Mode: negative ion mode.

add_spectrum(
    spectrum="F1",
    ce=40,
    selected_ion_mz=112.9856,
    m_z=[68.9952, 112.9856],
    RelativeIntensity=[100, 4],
    assignment=["CF3- (loss of CO2)", "precursor"]
)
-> [M-H]- of C2HF3O2, probably Trifluoroacetic acid, O=C(O)C(F)(F)F. (p = 0.81). Elutes at 771 s.
Ranked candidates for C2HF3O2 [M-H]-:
- Trifluoroacetic acid, O=C(O)C(F)(F)F, p=0.81
- none of these, p=0.19

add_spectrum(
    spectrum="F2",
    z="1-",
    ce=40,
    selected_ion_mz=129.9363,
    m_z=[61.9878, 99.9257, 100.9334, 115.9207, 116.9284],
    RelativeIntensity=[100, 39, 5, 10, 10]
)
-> Reads as inorganic or metal-containing ion. (p = 0.80). Elutes at 777 s.

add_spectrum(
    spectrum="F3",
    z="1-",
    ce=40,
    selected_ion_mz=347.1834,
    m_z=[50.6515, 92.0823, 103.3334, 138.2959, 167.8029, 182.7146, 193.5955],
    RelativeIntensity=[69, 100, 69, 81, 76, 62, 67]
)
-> Best ion formula, uncertain: C18H28NaO5-. This ion alone may not settle the call. Some main peaks are unassigned, so the spectrum may be mixed. Elutes at 775 s.

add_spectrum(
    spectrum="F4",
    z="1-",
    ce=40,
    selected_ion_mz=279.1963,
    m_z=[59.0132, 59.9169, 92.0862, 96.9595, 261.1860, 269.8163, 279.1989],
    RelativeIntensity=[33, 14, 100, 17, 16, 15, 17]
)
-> Best ion formula, uncertain: C17H27O3-. Some main peaks are unassigned, so the spectrum may be mixed. Elutes at 772 s.

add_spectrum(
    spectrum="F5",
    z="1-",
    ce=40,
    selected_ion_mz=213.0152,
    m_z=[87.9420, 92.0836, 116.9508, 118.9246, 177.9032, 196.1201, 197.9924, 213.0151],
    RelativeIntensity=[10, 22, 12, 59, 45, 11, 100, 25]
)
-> Best ion formula, uncertain: C7H5N2O6-. This scan alone may not settle the call. Some main peaks are unassigned, so the spectrum may be mixed. Elutes at 771 s.

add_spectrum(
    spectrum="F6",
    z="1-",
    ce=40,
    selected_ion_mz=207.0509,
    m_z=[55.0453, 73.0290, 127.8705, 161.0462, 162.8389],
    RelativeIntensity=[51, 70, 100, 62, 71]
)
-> Best ion formula, uncertain: C7H11O7-. Some main peaks are unassigned, so the spectrum may be mixed. Elutes at 775 s.

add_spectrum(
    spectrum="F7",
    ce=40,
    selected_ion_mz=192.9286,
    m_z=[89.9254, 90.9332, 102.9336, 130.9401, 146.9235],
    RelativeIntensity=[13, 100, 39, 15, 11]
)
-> Reads as inorganic or metal-containing ion. (p = 0.80). Elutes at 775 s.

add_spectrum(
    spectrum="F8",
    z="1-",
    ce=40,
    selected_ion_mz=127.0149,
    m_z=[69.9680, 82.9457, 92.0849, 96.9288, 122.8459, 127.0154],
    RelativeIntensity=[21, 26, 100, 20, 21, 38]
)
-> Reads as inorganic or metal-containing ion. (p = 0.80). Elutes at 774 s.

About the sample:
Source: Canis lupus familiaris
MS platform: Thermo Q Exactive Orbitrap
Material: serum
Run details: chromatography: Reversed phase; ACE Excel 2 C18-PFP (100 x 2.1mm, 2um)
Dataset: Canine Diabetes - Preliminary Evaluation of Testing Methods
